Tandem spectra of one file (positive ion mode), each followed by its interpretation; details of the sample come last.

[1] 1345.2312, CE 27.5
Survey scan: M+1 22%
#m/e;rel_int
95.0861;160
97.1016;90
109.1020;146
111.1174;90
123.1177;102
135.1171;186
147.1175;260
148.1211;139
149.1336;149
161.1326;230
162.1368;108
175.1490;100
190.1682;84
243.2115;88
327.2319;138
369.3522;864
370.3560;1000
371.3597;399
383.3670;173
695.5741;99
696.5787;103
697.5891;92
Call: By mass alone: 161.1326 C12H17+, 149.1336 C11H17+, 147.1175 C11H15+, 135.1171 C10H15+, 123.1177 C9H15+, 111.1174 C8H15+, 109.1020 C8H13+, 97.1016 C7H13+, 95.0861 C7H11+. Formula: undetermined. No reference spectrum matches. Retention time: 1299 s.

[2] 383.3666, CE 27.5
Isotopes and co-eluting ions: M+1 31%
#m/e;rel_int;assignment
57.0704;61;C4H9+
81.0702;135;C6H9+
83.0857;89;C6H11+
95.0859;168;C7H11+
97.1015;87;C7H13+
109.1016;178;C8H13+
111.1172;57;C8H15+
121.1016;80;C9H13+
123.1173;95;C9H15+
133.1019;66;C10H13+
135.1173;218;C10H15+
147.1173;298;C11H15+
149.1329;116;C11H17+
161.1330;250;C12H17+
163.1487;71;C12H19+
175.1487;111;C13H19+
189.1645;86;C14H21+
203.1800;68;C15H23+
215.1801;89;C16H23+
243.2118;86;C18H27+
273.2581;57;C20H33+
383.3686;1000;precursor
Call: The ion is C28H47+. Class: Steroids and steroid derivatives. Retention time: 1300 s.
Structure candidates, most likely first: Campesterol, CC(C)C(C)CCC(C)C1CCC2C3CC=C4CC(O)CCC4(C)C3CCC12C as [M+H-H2O]+ 0.30 | 6alpha-hydroxycampestanol, CC(C)C(C)CCC(C)C1CCC2C3CC(O)C4CC(O)CCC4(C)C3CCC12C as [M+H-2H2O]+ 0.04 | something else 0.66

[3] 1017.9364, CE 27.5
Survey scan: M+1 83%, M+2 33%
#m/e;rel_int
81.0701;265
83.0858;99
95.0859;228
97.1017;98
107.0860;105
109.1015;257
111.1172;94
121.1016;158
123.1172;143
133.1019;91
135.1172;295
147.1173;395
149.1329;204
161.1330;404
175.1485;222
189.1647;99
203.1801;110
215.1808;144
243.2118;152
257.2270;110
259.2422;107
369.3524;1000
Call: By mass alone: 161.1330 C12H17+, 149.1329 C11H17+, 147.1173 C11H15+, 135.1172 C10H15+, 133.1019 C10H13+, 123.1172 C9H15+, 121.1016 C9H13+, 111.1172 C8H15+, 109.1015 C8H13+, 107.0860 C8H11+, 97.1017 C7H13+, 95.0859 C7H11+, 83.0858 C6H11+, 81.0701 C6H9+. Formula: undetermined. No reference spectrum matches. Retention time: 1297 s.

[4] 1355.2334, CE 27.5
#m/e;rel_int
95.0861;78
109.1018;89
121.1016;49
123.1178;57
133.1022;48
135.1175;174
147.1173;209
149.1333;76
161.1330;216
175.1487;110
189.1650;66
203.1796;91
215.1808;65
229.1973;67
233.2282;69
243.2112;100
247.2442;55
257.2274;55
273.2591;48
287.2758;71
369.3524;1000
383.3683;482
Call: By mass alone: 161.1330 C12H17+, 149.1333 C11H17+, 147.1173 C11H15+, 135.1175 C10H15+, 123.1178 C9H15+, 109.1018 C8H13+, 95.0861 C7H11+. Formula: undetermined. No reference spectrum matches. Retention time: 1300 s.

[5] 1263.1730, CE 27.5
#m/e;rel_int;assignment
91.9515;98;
95.0858;55;C7H11+
109.1016;53;C8H13+
111.1175;39;
121.1018;33;
123.1173;35;
135.1171;97;C10H15+
147.1173;167;C11H15+
149.1331;88;C11H17+
161.1331;148;C12H17+
175.1486;67;C13H19+
179.1806;24;
189.1642;41;C14H21+
203.1804;47;C15H23+
215.1804;53;C16H23+
233.2267;60;C17H29+
243.2115;92;C18H27+
257.2279;39;
259.2436;57;C19H31+
273.2588;24;
287.2739;37;
369.3526;1000;C27H45+
Call: Probably CE 16:1, C43H74O2, as [2M+NH4]+. Another ion of the same compound would help confirm this. Retention time: 1297 s.

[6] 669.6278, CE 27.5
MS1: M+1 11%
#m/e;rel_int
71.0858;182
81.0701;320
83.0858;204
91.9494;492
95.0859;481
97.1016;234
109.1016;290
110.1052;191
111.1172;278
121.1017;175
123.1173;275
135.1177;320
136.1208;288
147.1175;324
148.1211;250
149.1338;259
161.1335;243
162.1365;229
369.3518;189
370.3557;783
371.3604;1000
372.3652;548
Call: By mass alone: 161.1335 C12H17+, 149.1338 C11H17+, 147.1175 C11H15+, 135.1177 C10H15+, 123.1173 C9H15+, 121.1017 C9H13+, 111.1172 C8H15+, 109.1016 C8H13+, 97.1016 C7H13+, 95.0859 C7H11+, 83.0858 C6H11+, 81.0701 C6H9+, 71.0858 C5H11+. Formula: undetermined. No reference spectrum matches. Retention time: 1298 s.

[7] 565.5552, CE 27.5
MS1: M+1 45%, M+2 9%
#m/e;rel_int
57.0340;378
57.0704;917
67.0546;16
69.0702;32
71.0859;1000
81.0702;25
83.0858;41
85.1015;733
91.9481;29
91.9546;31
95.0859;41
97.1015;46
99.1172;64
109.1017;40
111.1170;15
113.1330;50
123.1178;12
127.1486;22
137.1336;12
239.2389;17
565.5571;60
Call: Candidate ion formulas, none certain: C37H73O3+, score 0.80. If right, neutral C37H72O3, [M+H]+. Assuming C37H73O3+: main product ions: 113.1330 C8H17+, 99.1172 C7H15+, 97.1015 C7H13+, 95.0859 C7H11+, 85.1015 C6H13+, 83.0858 C6H11+, 71.0859 C5H11+, 57.0704 C4H9+, 57.0340 C3H5O+. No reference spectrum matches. Retention time: 1300 s.

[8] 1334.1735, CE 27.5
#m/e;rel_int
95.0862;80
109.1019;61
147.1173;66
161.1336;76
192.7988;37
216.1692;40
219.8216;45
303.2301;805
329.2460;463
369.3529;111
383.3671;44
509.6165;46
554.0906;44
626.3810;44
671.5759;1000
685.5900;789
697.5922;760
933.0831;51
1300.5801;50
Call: By mass alone: 161.1336 C12H17+, 147.1173 C11H15+, 109.1019 C8H13+, 95.0862 C7H11+. Formula: undetermined. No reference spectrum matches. Retention time: 1300 s.

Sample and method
Instrument: Thermo Q Exactive Orbitrap
Run type: pooled QC
Run details: chromatography: Reversed phase; Thermo Acclaim C30 (150 x 2.1mm,3um); material: Blood (plasma)
Project: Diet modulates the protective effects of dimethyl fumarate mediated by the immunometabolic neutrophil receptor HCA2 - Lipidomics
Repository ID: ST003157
